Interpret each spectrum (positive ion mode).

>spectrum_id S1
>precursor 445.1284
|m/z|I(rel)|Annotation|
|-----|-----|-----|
|67.055|11|C5H7+|
|79.055|12|C6H7+|
|81.071|12|C6H9+|
|95.086|9|C7H11+|
|105.070|10|C8H9+|
|119.086|10|C9H11+|
|219.138|10||
|263.070|30|C17H11O3+|
|273.055|36||
|279.066|13|C17H11O4+|
|291.065|12|C18H11O4+|
|307.060|30|C18H11O5+|
|319.060|100|C19H11O5+|
|347.055|63|C20H11O6+|
END
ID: Tentative composition C26H21O7+. Confidence 0.53. Energy setting: 27.5.

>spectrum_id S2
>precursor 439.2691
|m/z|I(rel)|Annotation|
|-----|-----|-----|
|55.055|15|C4H7+|
|67.055|100|C5H7+|
|79.055|15|C6H7+|
|81.034|35|C5H5O+|
|81.071|27|C6H9+|
|83.086|18|C6H11+|
|85.029|19|C4H5O2+|
|91.055|22|C7H7+|
|109.102|73|C8H13+|
|119.086|18|C9H11+|
|173.118|19|C9H17O3+|
|193.123|36|C12H17O2+|
|211.133|38|C12H19O3+|
|439.270|52|precursor|
END
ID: C24H39O7+; most likely C24H38O7 as [M+H]+. No structure assigned. Confidence 0.75. Energy setting: 27.5.

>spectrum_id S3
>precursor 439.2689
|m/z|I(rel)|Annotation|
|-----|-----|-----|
|67.055|100|C5H7+|
|81.034|26|C5H5O+|
|81.071|36|C6H9+|
|91.055|27|C7H7+|
|93.070|26|C7H9+|
|95.086|37|C7H11+|
|107.086|31|C8H11+|
|109.102|78|C8H13+|
|119.086|40|C9H11+|
|121.101|26|C9H13+|
|193.122|30|C12H17O2+|
|211.133|32|C12H19O3+|
|217.122|31|C14H17O2+|
|439.269|49|precursor|
END
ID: C24H39O7+; most likely C24H38O7 as [M+H]+. No structure assigned. Confidence 0.73. Energy setting: 27.5.

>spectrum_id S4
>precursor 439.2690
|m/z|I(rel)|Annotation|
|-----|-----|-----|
|55.055|14|C4H7+|
|67.055|100|C5H7+|
|81.034|30|C5H5O+|
|81.071|26|C6H9+|
|83.086|15|C6H11+|
|85.029|19|C4H5O2+|
|91.055|19|C7H7+|
|105.070|14|C8H9+|
|109.102|67|C8H13+|
|119.086|17|C9H11+|
|173.117|17|C9H17O3+|
|193.122|30|C12H17O2+|
|211.133|36|C12H19O3+|
|439.269|58|precursor|
END
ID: C24H39O7+; most likely C24H38O7 as [M+H]+. No structure assigned. Confidence 0.75. Energy setting: 27.5.

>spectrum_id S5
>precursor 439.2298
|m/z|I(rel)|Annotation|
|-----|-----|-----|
|67.055|1|C5H7+|
|81.071|2|C6H9+|
|91.055|1|C7H7+|
|93.070|2|C7H9+|
|95.086|2|C7H11+|
|105.070|2|C8H9+|
|107.086|1|C8H11+|
|119.086|2|C9H11+|
|201.037|1|C6H10NaO6+|
|203.052|2|C6H12NaO6+|
|259.168|3|C15H24NaO2+|
|261.182|8|C15H26NaO2+|
|277.179|2|C17H25O3+|
|439.230|100|precursor|
END
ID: Tentative composition C21H36NaO8+. Confidence 0.78. Energy setting: 27.5.

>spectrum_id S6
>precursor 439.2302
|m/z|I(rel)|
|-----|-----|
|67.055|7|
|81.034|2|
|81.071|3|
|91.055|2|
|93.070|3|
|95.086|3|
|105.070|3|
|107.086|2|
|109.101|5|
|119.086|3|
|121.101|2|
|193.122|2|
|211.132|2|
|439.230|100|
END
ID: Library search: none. No formula scored well. Low-mass fragments fit 121.101 C9H13+, 119.086 C9H11+, 109.101 C8H13+, 107.086 C8H11+, 105.070 C8H9+, 95.086 C7H11+, 93.070 C7H9+. Energy setting: 27.5.

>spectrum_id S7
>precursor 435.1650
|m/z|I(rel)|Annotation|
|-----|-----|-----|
|91.055|68|C7H7+|
|105.070|72|C8H9+|
|115.054|14|C9H7+|
|133.065|13|C9H9O+|
|139.039|7|C7H7O3+|
|141.054|4|C7H9O3+|
|153.055|7|C8H9O3+|
|167.086|5|C13H11+|
|177.055|11|C10H9O3+|
|195.081|5|C14H11O+|
|223.075|5|C15H11O2+|
|255.102|28|C16H15O3+|
|273.112|100|C16H17O4+|
END
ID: [M+H]+ of C22H26O9; a weak lead is COc1cc(O)cc(OC2OC(CO)C(O)C(O)C2O)c1C(=O)CCc1ccccc1 or something close to it. Likely class: Flavonoids. Confidence 0.50. Energy setting: 27.5.

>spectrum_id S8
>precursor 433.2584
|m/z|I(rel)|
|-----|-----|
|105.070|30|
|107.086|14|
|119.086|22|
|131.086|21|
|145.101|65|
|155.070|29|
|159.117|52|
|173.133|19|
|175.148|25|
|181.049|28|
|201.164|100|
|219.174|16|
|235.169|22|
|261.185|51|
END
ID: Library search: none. Tentative formulas, best first: C25H37O6+ (score 0.84, explains 93%). Under C25H37O6+: fragments: 261.185 C17H25O2+, 235.169 C15H23O2+, 219.174 C15H23O+, 201.164 C15H21+, 181.049 C9H9O4+, 175.148 C13H19+, 173.133 C13H17+, 159.117 C12H15+, 155.070 C8H11O3+, 145.101 C11H13+, 131.086 C10H11+, 119.086 C9H11+, 107.086 C8H11+, 105.070 C8H9+. Energy setting: 27.5.

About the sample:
Source given for the study: Carya illinoinensis
Instrument: Q Exactive
Data set: Reference metabolome of Carya illinoinensis, several tissues, redundant spectra removed
